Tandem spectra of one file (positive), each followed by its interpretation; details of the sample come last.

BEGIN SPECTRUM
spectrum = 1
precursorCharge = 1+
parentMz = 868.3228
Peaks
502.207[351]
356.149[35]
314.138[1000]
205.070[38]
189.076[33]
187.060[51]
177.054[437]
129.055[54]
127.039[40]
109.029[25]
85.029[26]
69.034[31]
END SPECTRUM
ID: Likely formula C40H53NO20 ([M+H]+, ion C40H54NO20+). Retention 5.3 min.
Peaks:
  502.207 = C26H32NO9+
  314.138 = C18H20NO4+
  187.060 = C8H11O5+
  177.054 = C10H9O3+
  129.055 = C6H9O3+

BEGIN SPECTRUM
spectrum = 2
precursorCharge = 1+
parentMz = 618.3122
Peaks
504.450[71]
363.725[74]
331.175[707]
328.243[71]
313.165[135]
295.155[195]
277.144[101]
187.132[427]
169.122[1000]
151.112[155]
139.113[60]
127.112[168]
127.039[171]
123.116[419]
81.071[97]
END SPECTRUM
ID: Likely formula C29H44O13 ([M+NH4]+, ion C29H48NO13+). Retention 5.5 min.
Peaks:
  331.175 = C16H27O7+
  313.165 = C16H25O6+
  295.155 = C16H23O5+
  277.144 = C16H21O4+
  187.132 = C10H19O3+
  169.122 = C10H17O2+
  151.112 = C10H15O+
  139.113 = C9H15O+
  127.112 = C8H15O+
  123.116 = C9H15+
  81.071 = C6H9+

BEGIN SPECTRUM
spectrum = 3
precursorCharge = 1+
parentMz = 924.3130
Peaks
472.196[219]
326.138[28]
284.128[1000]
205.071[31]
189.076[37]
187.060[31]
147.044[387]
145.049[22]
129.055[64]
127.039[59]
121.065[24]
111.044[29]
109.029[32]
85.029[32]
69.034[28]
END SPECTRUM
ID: Ion formula probably C42H54NO22+. Retention 5.4 min.
Peaks:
  472.196 = C25H30NO8+
  284.128 = C17H18NO3+
  147.044 = C9H7O2+
  129.055 = C6H9O3+

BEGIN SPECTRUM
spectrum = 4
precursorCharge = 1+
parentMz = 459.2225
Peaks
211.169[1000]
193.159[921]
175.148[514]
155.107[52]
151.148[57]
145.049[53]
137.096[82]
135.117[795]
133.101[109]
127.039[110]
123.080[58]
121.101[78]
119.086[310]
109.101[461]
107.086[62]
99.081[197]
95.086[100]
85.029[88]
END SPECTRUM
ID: Tentatively CC1=CC(=O)CC(C)(C)C1CCC(C)OC1OC(COC(=O)CC(=O)O)C(O)C(O)C1O or a related isomer (C22H34O10, [M+H]+). Likely class: Fatty Acyls. Retention 5.1 min.
Possible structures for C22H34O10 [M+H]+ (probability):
  CC1=CC(=O)CC(C)(C)C1CCC(C)OC1OC(COC(=O)CC(=O)O)C(O)C(O)C1O 70%
  something else 30%
Peaks:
  211.169 = C13H23O2+
  193.159 = C13H21O+
  175.148 = C13H19+
  155.107 = C9H15O2+
  151.148 = C11H19+
  145.049 = C6H9O4+
  137.096 = C9H13O+
  135.117 = C10H15+
  133.101 = C10H13+
  123.080 = C8H11O+
  121.101 = C9H13+
  119.086 = C9H11+
  109.101 = C8H13+
  107.086 = C8H11+
  99.081 = C6H11O+
  95.086 = C7H11+
  85.029 = C4H5O2+

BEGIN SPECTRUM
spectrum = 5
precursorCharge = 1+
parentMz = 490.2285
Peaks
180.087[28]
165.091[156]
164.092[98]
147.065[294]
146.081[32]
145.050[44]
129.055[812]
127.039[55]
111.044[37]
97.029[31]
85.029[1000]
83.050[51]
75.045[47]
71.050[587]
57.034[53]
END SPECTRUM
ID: Tentatively Eugenol rutinoside, C=CCc1ccc(OC2OC(COC3OC(C)C(O)C(O)C3O)C(O)C(O)C2O)c(OC)c1 or a related isomer (C22H32O11, [M+NH4]+). Retention 4.8 min.
Possible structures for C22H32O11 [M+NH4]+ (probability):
  Eugenol rutinoside, C=CCc1ccc(OC2OC(COC3OC(C)C(O)C(O)C3O)C(O)C(O)C2O)c(OC)c1 35%
  something else 65%
Peaks:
  165.091 = C10H13O2+
  164.092 = C6H14NO4+
  147.065 = C6H11O4+
  145.050 = C6H9O4+
  129.055 = C6H9O3+
  85.029 = C4H5O2+
  83.050 = C5H7O+
  75.045 = C3H7O2+
  71.050 = C4H7O+
  57.034 = C3H5O+

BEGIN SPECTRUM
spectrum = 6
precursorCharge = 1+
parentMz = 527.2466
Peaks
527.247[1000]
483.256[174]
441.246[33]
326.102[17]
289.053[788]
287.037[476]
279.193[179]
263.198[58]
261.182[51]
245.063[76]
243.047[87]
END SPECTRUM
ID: Likely formula C24H40O11 ([M+Na]+, ion C24H40NaO11+). Retention 5.1 min.
Peaks:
  527.247 = C24H40NaO11+ (precursor)
  483.256 = C23H40NaO9+ loss of CO2
  441.246 = C21H38NaO8+ loss of C3H2O3
  289.053 = C9H14NaO9+
  287.037 = C9H12NaO9+
  279.193 = C15H28NaO3+
  263.198 = C15H28NaO2+
  261.182 = C15H26NaO2+
  245.063 = C8H14NaO7+
  243.047 = C8H12NaO7+

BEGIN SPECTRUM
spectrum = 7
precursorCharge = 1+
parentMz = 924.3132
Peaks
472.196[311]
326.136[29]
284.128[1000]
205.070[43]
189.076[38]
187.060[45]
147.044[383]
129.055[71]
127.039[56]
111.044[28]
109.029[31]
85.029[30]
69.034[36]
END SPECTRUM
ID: Ion formula probably C42H54NO22+. Retention 5.4 min.
Peaks:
  472.196 = C25H30NO8+
  284.128 = C17H18NO3+
  205.070 = C8H13O6+
  187.060 = C8H11O5+
  147.044 = C9H7O2+
  129.055 = C6H9O3+

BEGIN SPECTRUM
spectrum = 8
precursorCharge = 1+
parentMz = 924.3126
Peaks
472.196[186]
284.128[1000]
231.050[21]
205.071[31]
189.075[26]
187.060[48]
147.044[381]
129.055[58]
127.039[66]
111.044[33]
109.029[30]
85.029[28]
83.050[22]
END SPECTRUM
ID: Ion formula probably C42H54NO22+. Retention 5.3 min.
Peaks:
  472.196 = C25H30NO8+
  284.128 = C17H18NO3+
  187.060 = C8H11O5+
  147.044 = C9H7O2+
  129.055 = C6H9O3+

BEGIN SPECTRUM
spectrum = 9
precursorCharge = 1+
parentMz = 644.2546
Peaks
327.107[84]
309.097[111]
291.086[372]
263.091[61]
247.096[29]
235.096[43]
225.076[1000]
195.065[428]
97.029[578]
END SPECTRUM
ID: Tentatively COc1cc(C(=O)OCC2(O)COC(OCC3OC(OCCc4ccc(O)cc4)C(O)C(O)C3O)C2O)cc(OC)c1OC or a related isomer (C29H38O15, [M+NH4]+). Likely class: Tannins. Retention 5.1 min.
Possible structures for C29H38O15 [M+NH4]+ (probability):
  COc1cc(C(=O)OCC2(O)COC(OCC3OC(OCCc4ccc(O)cc4)C(O)C(O)C3O)C2O)cc(OC)c1OC 24%
  something else 76%
Peaks:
  327.107 = C15H19O8+
  309.097 = C15H17O7+
  291.086 = C15H15O6+
  263.091 = C14H15O5+
  235.096 = C13H15O4+
  225.076 = C11H13O5+
  195.065 = C10H11O4+
  97.029 = C5H5O2+

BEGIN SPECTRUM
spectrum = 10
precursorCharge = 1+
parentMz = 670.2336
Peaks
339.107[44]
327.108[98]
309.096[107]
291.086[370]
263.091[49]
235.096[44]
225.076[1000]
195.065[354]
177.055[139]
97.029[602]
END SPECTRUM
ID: Ion formula probably C30H40NO16+. Retention 5.2 min.
Peaks:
  339.107 = C16H19O8+
  327.108 = C15H19O8+
  309.096 = C15H17O7+
  291.086 = C15H15O6+
  263.091 = C14H15O5+
  235.096 = C13H15O4+
  225.076 = C11H13O5+
  195.065 = C10H11O4+
  177.055 = C10H9O3+
  97.029 = C5H5O2+

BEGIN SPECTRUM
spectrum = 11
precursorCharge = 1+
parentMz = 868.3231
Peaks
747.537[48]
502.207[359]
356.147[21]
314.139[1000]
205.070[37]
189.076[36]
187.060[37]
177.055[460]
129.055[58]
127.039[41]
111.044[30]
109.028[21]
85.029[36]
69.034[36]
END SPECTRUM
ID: Likely formula C40H53NO20 ([M+H]+, ion C40H54NO20+). Retention 5.4 min.
Peaks:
  502.207 = C26H32NO9+
  314.139 = C18H20NO4+
  177.055 = C10H9O3+
  129.055 = C6H9O3+

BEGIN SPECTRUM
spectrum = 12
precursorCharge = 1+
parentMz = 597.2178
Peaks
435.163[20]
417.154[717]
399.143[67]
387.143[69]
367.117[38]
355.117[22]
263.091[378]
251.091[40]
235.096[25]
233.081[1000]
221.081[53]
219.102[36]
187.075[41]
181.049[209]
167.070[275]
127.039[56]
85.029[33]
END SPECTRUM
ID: Tentatively COc1cc(C(=O)C2COC(c3cc(OC)c(OC4OC(CO)C(O)C(O)C4O)c(OC)c3)C2CO)cc(OC)c1O or a related isomer (C28H36O14, [M+H]+). Likely class: Lignan glycosides. Retention 4.6 min.
Peaks:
  417.154 = C22H25O8+
  399.143 = C22H23O7+
  387.143 = C21H23O7+
  263.091 = C14H15O5+
  251.091 = C13H15O5+
  233.081 = C13H13O4+
  221.081 = C12H13O4+
  187.075 = C12H11O2+
  181.049 = C9H9O4+
  167.070 = C9H11O3+

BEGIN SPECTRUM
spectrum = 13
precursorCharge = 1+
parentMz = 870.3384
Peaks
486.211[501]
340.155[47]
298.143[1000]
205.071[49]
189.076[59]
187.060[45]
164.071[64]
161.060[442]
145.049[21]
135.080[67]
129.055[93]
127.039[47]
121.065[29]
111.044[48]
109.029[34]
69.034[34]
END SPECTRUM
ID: Ion formula probably C40H56NO20+. This ion alone may not settle the call. Retention 5.2 min.
Peaks:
  486.211 = C26H32NO8+
  340.155 = C20H22NO4+
  298.143 = C18H20NO3+
  205.071 = C8H13O6+
  189.076 = C8H13O5+
  187.060 = C8H11O5+
  164.071 = C9H10NO2+
  161.060 = C10H9O2+
  135.080 = C9H11O+
  129.055 = C6H9O3+
  111.044 = C6H7O2+

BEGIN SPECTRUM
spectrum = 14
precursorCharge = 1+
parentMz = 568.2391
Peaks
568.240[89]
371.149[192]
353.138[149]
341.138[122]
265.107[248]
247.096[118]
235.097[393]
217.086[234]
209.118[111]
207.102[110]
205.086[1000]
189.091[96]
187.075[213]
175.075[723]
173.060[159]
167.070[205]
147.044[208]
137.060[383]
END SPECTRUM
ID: Tentatively Isoeucommin A, COc1cc(C2OCC3C(c4cc(OC)c(O)c(OC)c4)OCC23)ccc1OC1OC(CO)C(O)C(O)C1O or a related isomer (C27H34O12, [M+NH4]+). Likely class: Lignan glycosides. Retention 4.7 min.
Possible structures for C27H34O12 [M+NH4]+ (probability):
  Isoeucommin A, COc1cc(C2OCC3C(c4cc(OC)c(O)c(OC)c4)OCC23)ccc1OC1OC(CO)C(O)C(O)C1O 26%
  Eucommin A, COc1cc(C2OCC3C(c4cc(OC)c(OC5OC(CO)C(O)C(O)C5O)c(OC)c4)OCC23)ccc1O 11%
  something else 63%
Peaks:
  568.240 = C27H38NO12+ (precursor)
  371.149 = C21H23O6+
  341.138 = C20H21O5+
  265.107 = C14H17O5+
  247.096 = C14H15O4+
  235.097 = C13H15O4+
  217.086 = C13H13O3+
  209.118 = C12H17O3+
  207.102 = C12H15O3+
  205.086 = C12H13O3+
  189.091 = C12H13O2+
  187.075 = C12H11O2+
  175.075 = C11H11O2+
  173.060 = C11H9O2+
  167.070 = C9H11O3+
  147.044 = C9H7O2+
  137.060 = C8H9O2+

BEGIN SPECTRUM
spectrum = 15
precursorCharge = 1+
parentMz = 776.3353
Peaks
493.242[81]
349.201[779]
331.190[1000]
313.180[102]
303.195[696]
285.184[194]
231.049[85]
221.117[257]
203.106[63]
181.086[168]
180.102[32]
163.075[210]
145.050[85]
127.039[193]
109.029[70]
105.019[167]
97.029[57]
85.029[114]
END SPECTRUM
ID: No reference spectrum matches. No confident formula. Low-mass fragments fit 105.019 C3H5O4+, 97.029 C5H5O2+, 85.029 C4H5O2+. Retention 4.8 min.

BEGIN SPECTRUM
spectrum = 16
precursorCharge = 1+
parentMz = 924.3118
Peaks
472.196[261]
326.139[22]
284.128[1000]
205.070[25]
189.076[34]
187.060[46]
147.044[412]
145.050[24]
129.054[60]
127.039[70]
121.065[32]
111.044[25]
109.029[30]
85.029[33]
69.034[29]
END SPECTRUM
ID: Ion formula probably C42H54NO22+. Retention 5.4 min.
Peaks:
  472.196 = C25H30NO8+
  284.128 = C17H18NO3+
  187.060 = C8H11O5+
  147.044 = C9H7O2+
  129.054 = C6H9O3+

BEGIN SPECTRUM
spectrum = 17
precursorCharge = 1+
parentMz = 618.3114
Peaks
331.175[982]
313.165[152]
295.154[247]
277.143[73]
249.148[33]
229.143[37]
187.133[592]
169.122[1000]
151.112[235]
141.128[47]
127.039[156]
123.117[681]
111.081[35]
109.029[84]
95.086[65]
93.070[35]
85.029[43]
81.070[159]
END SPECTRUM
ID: Likely formula C29H44O13 ([M+NH4]+, ion C29H48NO13+). Retention 5.4 min.
Peaks:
  331.175 = C16H27O7+
  313.165 = C16H25O6+
  295.154 = C16H23O5+
  277.143 = C16H21O4+
  187.133 = C10H19O3+
  169.122 = C10H17O2+
  151.112 = C10H15O+
  141.128 = C9H17O+
  123.117 = C9H15+
  109.029 = C6H5O2+
  95.086 = C7H11+
  85.029 = C4H5O2+
  81.070 = C6H9+

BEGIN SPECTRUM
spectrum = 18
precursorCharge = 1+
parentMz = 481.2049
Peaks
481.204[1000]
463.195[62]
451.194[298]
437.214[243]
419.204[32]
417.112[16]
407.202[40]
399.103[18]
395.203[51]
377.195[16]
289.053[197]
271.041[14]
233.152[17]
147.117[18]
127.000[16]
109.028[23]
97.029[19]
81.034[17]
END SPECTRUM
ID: Likely formula C22H34O10 ([M+Na]+, ion C22H34NaO10+). A better scan would help confirm this. Retention 5.2 min.
Peaks:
  481.204 = C22H34NaO10+ (precursor)
  463.195 = C22H32NaO9+ loss of H2O
  451.194 = C21H32NaO9+ loss of CH2O
  437.214 = C21H34NaO8+ loss of CO2
  419.204 = C21H32NaO7+ loss of CH2O3
  395.203 = C19H32NaO7+ loss of C3H2O3
  377.195 = C19H30NaO6+
  289.053 = C9H14NaO9+
  233.152 = C13H22NaO2+
  147.117 = C11H15+
  127.000 = C3H4NaO4+
  109.028 = C6H5O2+
  97.029 = C5H5O2+
  81.034 = C5H5O+

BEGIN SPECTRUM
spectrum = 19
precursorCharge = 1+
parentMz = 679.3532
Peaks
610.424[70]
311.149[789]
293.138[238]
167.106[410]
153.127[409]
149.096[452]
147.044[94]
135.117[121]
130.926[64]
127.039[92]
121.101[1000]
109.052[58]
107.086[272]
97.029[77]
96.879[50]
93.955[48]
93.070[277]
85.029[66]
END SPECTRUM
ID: Ion formula probably C32H55O15+. Retention 4.9 min.
Peaks:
  311.149 = C16H23O6+
  293.138 = C16H21O5+
  167.106 = C10H15O2+
  153.127 = C10H17O+
  149.096 = C10H13O+
  147.044 = C9H7O2+
  135.117 = C10H15+
  121.101 = C9H13+
  107.086 = C8H11+
  97.029 = C5H5O2+
  93.070 = C7H9+
  85.029 = C4H5O2+

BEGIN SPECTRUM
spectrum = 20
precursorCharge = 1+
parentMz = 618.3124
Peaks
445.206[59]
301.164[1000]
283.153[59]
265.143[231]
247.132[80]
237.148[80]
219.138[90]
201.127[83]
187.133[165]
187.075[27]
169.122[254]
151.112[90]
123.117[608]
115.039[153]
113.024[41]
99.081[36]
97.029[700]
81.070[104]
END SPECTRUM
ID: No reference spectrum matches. Tentative formulas, best first: C29H48NO13+, score 0.74. If right, neutral C29H44O13, [M+NH4]+. Assuming C29H48NO13+: fragment formulas: 445.206 C21H33O10+, 301.164 C15H25O6+, 265.143 C15H21O4+, 247.132 C15H19O3+, 237.148 C14H21O3+, 219.138 C14H19O2+, 201.127 C14H17O+, 187.133 C10H19O3+, 169.122 C10H17O2+, 151.112 C10H15O+, 123.117 C9H15+, 115.039 C5H7O3+, 113.024 C5H5O3+, 97.029 C5H5O2+, 81.070 C6H9+. Retention 5.2 min.

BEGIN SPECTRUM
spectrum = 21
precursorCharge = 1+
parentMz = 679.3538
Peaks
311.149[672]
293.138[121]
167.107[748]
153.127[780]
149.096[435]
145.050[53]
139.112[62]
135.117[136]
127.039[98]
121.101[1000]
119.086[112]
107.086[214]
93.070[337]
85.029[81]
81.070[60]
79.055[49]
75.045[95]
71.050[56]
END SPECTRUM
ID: Ion formula probably C32H55O15+. Retention 4.8 min.
Peaks:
  311.149 = C16H23O6+
  293.138 = C16H21O5+
  167.107 = C10H15O2+
  153.127 = C10H17O+
  149.096 = C10H13O+
  145.050 = C6H9O4+
  139.112 = C9H15O+
  135.117 = C10H15+
  121.101 = C9H13+
  119.086 = C9H11+
  107.086 = C8H11+
  93.070 = C7H9+
  85.029 = C4H5O2+
  81.070 = C6H9+
  79.055 = C6H7+
  75.045 = C3H7O2+
  71.050 = C4H7O+

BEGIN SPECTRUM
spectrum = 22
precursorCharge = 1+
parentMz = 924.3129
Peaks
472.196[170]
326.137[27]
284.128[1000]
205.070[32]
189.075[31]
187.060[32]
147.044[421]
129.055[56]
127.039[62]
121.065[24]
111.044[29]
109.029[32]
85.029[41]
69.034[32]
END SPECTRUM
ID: Ion formula probably C42H54NO22+. Retention 5.3 min.
Peaks:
  472.196 = C25H30NO8+
  284.128 = C17H18NO3+
  147.044 = C9H7O2+
  129.055 = C6H9O3+
  85.029 = C4H5O2+

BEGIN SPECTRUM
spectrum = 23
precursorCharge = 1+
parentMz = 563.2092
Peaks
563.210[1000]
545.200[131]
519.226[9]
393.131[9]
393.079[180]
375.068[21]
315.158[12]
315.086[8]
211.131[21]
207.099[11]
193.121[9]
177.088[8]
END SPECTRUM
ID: Likely formula C26H36O12 ([M+Na]+, ion C26H36NaO12+). Retention 5.4 min.
Peaks:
  563.210 = C26H36NaO12+ (precursor)
  545.200 = C26H34NaO11+ loss of H2O
  393.079 = C16H18NaO10+
  375.068 = C16H16NaO9+
  315.086 = C17H15O6+
  211.131 = C10H20NaO3+
  207.099 = C10H16NaO3+
  193.121 = C10H18NaO2+
  177.088 = C9H14NaO2+

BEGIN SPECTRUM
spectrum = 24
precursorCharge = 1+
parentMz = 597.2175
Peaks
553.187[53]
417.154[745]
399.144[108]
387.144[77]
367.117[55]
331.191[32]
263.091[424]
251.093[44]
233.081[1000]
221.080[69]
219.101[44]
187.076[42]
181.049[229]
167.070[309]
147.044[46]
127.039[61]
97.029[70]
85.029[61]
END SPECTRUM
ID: Tentatively COc1cc(C(=O)C2COC(c3cc(OC)c(OC4OC(CO)C(O)C(O)C4O)c(OC)c3)C2CO)cc(OC)c1O or a related isomer (C28H36O14, [M+H]+). Likely class: Lignan glycosides. Retention 4.6 min.
Peaks:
  417.154 = C22H25O8+
  399.144 = C22H23O7+
  387.144 = C21H23O7+
  263.091 = C14H15O5+
  251.093 = C13H15O5+
  233.081 = C13H13O4+
  221.080 = C12H13O4+
  219.101 = C13H15O3+
  187.076 = C12H11O2+
  181.049 = C9H9O4+
  167.070 = C9H11O3+
  147.044 = C9H7O2+
  97.029 = C5H5O2+
  85.029 = C4H5O2+

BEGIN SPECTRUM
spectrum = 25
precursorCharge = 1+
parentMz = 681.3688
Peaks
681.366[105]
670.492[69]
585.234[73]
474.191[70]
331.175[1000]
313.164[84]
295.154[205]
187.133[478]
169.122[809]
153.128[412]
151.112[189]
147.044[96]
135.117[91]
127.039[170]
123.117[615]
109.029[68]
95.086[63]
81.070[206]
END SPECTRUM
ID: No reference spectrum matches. Tentative formulas, best first: C32H57O15+, score 0.79. If right, neutral C32H56O15, [M+H]+. Assuming C32H57O15+: fragments: 331.175 C16H27O7+, 313.164 C16H25O6+, 295.154 C16H23O5+, 187.133 C10H19O3+, 169.122 C10H17O2+, 153.128 C10H17O+, 151.112 C10H15O+, 147.044 C9H7O2+, 135.117 C10H15+, 123.117 C9H15+, 109.029 C6H5O2+, 95.086 C7H11+, 81.070 C6H9+. Retention 5.0 min.

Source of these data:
Source: Teucrium scorodonia
MS platform: Orbitrap Fusion
This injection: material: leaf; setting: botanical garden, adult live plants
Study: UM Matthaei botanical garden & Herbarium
